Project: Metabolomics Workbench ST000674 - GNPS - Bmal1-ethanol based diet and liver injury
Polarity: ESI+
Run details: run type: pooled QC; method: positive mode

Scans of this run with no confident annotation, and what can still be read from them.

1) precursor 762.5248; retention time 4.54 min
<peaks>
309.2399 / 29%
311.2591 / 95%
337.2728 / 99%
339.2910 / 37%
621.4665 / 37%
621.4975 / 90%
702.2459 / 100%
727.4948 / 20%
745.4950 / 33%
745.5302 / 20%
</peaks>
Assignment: Ion formula probably C40H77NO10P+. Class: Glycerophospholipids. (p = 0.76).
Peak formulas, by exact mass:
  311.2591 C19H35O3+
  337.2728 C21H37O3+
  339.2910 C21H39O3+
  621.4665 C37H66O5P+ (loss of C3H11NO5)
  727.4948 C40H72O9P+ (loss of H2O + NH3)
  745.5302 C40H76NO9P+•

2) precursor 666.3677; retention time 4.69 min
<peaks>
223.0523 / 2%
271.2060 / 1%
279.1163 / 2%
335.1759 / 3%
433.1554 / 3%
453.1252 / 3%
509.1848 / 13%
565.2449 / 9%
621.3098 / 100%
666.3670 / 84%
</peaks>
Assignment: Mass differences fit C2H7N to 621.3098. Formula candidates: C35H58NO7P2+ 0.13. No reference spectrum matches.

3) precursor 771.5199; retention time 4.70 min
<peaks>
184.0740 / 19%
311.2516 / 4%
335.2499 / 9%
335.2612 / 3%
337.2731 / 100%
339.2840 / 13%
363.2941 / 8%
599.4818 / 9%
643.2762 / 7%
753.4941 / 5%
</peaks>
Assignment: C42H76O10P+; most likely C42H75O10P as [M+H]+. No structure assigned. Class: Glycerophospholipids. (p = 0.82).
Peak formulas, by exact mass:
  184.0740 C9H12O4+•
  337.2731 C21H37O3+
  599.4818 C35H68O5P+ (loss of C7H8O5)

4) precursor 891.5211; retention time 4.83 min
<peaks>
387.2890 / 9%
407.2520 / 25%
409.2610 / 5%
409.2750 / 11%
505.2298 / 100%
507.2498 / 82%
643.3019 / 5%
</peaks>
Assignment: Ion formula probably C50H77NaO10P+.
Peak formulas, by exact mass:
  409.2750 C27H37O3+
  505.2298 C25H39NaO7P+

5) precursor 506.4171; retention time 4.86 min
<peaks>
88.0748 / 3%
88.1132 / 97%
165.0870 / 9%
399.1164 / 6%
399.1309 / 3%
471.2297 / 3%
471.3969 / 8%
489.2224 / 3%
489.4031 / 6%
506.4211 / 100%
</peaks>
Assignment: Fragments with one fitting formula: 88.1132 C5H14N+. Formula candidates: C31H56NO4+ 0.09. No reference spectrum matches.

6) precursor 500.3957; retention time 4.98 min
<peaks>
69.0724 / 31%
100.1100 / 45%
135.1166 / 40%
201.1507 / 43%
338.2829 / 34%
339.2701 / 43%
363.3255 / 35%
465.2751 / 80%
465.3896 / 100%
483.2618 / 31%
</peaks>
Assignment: Fragments with one fitting formula: 135.1166 C10H15+. No confident formula. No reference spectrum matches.

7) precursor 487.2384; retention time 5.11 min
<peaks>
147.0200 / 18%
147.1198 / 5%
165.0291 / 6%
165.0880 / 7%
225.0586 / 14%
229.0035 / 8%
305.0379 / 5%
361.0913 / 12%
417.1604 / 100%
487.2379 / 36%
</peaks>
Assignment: C24H41O6P2+; most likely C24H40O6P2 as [M+H]+. No structure assigned. (p = 0.77).
Structure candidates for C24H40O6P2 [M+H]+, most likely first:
  CC(C)(C)COP1OCC2(CO1)COP(Oc1ccc(C(C)(C)C)cc1C(C)(C)C)OC2 (in silico) (20%)
  not listed (80%)
Peak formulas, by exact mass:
  147.0200 C5H8O3P+
  229.0035 C5H11O6P2+
  417.1604 C19H31O6P2+ (loss of C5H10)
  487.2379 C24H41O6P2+ precursor

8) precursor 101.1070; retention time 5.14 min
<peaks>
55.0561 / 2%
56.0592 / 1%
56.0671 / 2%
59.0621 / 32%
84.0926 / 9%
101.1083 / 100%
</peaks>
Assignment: Ion formula probably C5H13N2+. Possibly formed in the source.

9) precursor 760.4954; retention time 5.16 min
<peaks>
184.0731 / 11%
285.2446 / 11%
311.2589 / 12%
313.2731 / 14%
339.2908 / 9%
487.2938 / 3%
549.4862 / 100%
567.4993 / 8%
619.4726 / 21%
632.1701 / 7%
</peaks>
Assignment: Ion formula probably C43H71NO8P+. This scan alone may not settle the call. (p = 0.72).
Peak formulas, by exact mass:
  184.0731 C5H15NO4P+
  311.2589 C19H35O3+
  313.2731 C19H37O3+
  339.2908 C21H39O3+
  549.4862 C35H65O4+
  567.4993 C35H67O5+ (loss of C8H4NO3P)
  619.4726 C41H63O4+ (loss of C2H8NO4P)

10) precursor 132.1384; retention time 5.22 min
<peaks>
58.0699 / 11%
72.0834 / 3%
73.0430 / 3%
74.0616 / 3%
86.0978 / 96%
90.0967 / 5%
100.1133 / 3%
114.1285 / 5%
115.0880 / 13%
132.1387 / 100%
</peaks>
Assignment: Ion formula probably C7H18NO+. This spectrum alone may not be enough to confirm it.

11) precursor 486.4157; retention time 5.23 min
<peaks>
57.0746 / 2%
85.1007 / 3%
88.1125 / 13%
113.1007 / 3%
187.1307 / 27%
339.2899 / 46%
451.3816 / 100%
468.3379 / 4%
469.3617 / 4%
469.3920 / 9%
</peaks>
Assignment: Formula candidates: C28H56NO5+ 0.86. Under C28H56NO5+: fragment formulas: 469.3920 C28H53O5+, 451.3816 C28H51O4+, 339.2899 C21H39O3+. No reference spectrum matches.

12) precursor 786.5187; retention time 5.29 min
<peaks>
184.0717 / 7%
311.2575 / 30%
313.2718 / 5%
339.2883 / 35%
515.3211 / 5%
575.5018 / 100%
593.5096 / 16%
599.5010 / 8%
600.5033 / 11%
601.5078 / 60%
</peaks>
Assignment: Tentatively the lipid PS 36:4 (C42H74NO10P, [M+H]+). The selected precursor is its M+2 isotope peak. (p = 0.66)

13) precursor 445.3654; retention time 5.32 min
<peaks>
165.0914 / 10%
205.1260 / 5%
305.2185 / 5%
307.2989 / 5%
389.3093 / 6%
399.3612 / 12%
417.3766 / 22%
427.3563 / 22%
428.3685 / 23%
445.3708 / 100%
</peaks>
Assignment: Ion formula probably C29H49O3+. This spectrum alone may not be enough to confirm it.

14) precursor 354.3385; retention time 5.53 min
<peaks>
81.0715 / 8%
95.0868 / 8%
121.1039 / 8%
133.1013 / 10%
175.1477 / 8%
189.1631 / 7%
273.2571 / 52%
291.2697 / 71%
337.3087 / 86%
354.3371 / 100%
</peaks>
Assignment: Tentatively the lipid FA 20:2 ethyl ester (C22H40O2, [M+NH4]+). (p = 0.51).
Peak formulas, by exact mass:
  133.1013 C10H13+
  175.1477 C13H19+ (loss of C9H25NO2)
  189.1631 C14H21+ (loss of C8H23NO2)
  273.2571 C20H33+ (loss of C2H11NO2)
  291.2697 C20H35O+ (loss of C2H9NO)
  337.3087 C22H41O2+ (loss of NH3)
  354.3371 C22H44NO2+ precursor

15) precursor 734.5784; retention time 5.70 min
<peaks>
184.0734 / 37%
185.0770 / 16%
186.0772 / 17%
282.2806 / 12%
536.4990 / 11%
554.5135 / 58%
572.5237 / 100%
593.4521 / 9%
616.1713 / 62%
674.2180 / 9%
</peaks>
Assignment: Mass differences fit C6H10O5 to 572.5237, C6H12O6 to 554.5135. No confident formula. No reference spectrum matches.

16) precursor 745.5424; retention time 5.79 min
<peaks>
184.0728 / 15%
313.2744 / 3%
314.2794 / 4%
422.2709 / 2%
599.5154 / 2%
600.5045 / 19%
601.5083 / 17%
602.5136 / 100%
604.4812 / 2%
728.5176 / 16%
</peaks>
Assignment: Mass differences fit NH3 to 728.5176. No confident formula. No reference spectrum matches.

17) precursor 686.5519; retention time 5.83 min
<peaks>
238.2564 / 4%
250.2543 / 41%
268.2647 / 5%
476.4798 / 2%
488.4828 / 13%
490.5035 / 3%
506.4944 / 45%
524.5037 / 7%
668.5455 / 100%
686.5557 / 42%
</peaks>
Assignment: Tentatively the lipid HexCer 33:1;O2 (C39H75NO8, [M+H]+). (p = 0.57).
Peak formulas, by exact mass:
  250.2543 C17H32N+
  268.2647 C17H34NO+
  488.4828 C33H62NO+ (loss of C6H14O7)
  506.4944 C33H64NO2+ (loss of C6H12O6)
  524.5037 C33H66NO3+ (loss of C6H10O5)
  668.5455 C39H74NO7+ (loss of H2O)
  686.5557 C39H76NO8+ precursor

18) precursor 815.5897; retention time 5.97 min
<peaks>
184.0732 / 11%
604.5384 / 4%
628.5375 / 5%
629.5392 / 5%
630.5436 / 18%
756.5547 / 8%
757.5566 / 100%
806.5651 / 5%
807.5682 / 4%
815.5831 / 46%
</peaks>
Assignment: Ion formula probably C44H84N2O9P+.

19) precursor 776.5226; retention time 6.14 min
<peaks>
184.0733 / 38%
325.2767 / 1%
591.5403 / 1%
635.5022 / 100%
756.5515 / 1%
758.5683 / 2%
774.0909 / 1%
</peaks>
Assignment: Ion formula C44H75NO8P+; adduct and structure open.

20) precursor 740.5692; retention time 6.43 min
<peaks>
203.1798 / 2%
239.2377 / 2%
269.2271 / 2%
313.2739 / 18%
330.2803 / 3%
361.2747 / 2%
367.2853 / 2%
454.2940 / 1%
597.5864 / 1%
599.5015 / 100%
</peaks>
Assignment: Formula candidates: C42H78NO9+ 0.32. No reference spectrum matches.

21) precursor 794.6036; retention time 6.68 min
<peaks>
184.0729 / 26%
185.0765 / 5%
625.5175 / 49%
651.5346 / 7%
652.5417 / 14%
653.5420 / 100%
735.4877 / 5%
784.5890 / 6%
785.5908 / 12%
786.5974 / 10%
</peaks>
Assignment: Tentatively the lipid PC O-38:5 (C46H84NO7P, [M+H]+). This scan alone may not settle the call. (p = 0.68).
Peak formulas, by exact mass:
  184.0729 C5H15NO4P+
  652.5417 C39H75NO4P+ (loss of C7H10O3)

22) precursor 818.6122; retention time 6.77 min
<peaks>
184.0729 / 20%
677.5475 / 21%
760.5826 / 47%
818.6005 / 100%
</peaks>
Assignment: Tentatively the lipid PC O-40:7 (C48H84NO7P, [M+H]+). (p = 0.69).
Peak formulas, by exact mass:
  184.0729 C5H15NO4P+
  760.5826 C46H81O6P+•
  818.6005 C48H85NO7P+ precursor

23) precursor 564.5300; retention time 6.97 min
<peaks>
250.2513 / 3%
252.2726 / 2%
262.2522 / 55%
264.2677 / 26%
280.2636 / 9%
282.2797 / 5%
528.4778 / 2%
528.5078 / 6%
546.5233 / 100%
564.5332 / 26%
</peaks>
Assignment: Tentatively the lipid Cer 36:2;O2 (C36H69NO3, [M+H]+). (p = 0.58).
Peak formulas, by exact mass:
  262.2522 C18H32N+
  264.2677 C18H34N+
  280.2636 C18H34NO+
  282.2797 C18H36NO+
  546.5233 C36H68NO2+ (loss of H2O)
  564.5332 C36H70NO3+ precursor

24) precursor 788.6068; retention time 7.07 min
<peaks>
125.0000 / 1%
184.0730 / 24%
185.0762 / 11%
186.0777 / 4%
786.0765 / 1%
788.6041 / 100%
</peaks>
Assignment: Ion formula C44H85NO8P+; adduct and structure open. The selected precursor is its M+2 isotope peak. (p = 0.95)

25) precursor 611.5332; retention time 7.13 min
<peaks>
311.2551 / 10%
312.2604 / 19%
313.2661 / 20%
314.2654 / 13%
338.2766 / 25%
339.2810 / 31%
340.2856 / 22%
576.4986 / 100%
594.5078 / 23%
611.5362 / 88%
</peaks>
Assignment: Ion formula probably C36H71N2O5+. This ion alone may not settle the call. (p = 0.76).
Peak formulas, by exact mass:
  313.2661 C21H33N2+
  340.2856 C20H38NO3+
  576.4986 C36H66NO4+ (loss of H2O + NH3)
  594.5078 C36H68NO5+ (loss of NH3)
  611.5362 C36H71N2O5+ precursor

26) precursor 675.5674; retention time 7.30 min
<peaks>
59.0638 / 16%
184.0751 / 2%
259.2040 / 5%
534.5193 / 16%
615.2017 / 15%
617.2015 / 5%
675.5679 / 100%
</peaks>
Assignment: Ion formula C41H75N2O5+; adduct and structure open. This ion alone may not settle the call.

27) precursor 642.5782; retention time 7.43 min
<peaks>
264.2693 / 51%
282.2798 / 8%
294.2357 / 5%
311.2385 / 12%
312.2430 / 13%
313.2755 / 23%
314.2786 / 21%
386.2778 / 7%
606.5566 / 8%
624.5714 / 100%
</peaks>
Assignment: Ion formula probably C42H76NO3+. (p = 0.70).
Peak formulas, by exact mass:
  264.2693 C18H34N+
  282.2798 C18H36NO+
  311.2385 C22H31O+
  312.2430 C22H32O+•
  313.2755 C19H37O3+
  624.5714 C42H74NO2+ (loss of H2O)

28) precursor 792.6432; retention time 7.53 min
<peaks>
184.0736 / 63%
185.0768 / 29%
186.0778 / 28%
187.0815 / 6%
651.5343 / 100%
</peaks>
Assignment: Tentatively the lipid PC O-36:0;O (C44H90NO8P, [M+H]+). (p = 0.68).
Peak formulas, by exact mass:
  184.0736 C5H15NO4P+
  651.5343 C36H76O7P+ (loss of C8H15NO)

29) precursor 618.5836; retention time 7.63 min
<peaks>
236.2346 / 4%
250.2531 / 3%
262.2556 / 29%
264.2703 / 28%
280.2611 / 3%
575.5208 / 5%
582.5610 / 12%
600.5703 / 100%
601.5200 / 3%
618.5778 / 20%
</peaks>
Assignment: Tentatively the lipid Cer 40:3;O2 (C40H75NO3, [M+H]+). (p = 0.57).
Peak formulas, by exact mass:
  264.2703 C18H34N+
  582.5610 C40H72NO+ (loss of 2 H2O)
  600.5703 C40H74NO2+ (loss of H2O)
  618.5778 C40H76NO3+ precursor

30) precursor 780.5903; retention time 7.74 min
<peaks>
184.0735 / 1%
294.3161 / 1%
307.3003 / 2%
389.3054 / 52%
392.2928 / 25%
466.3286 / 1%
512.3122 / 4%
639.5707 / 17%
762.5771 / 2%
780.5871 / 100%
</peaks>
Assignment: Tentatively the lipid PE O-40:5 (C45H82NO7P, [M+H]+). (p = 0.52).
Peak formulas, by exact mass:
  389.3054 C25H41O3+
  512.3122 C27H47NO6P+
  639.5707 C43H75O3+ (loss of C2H8NO4P)
  780.5871 C45H83NO7P+ precursor
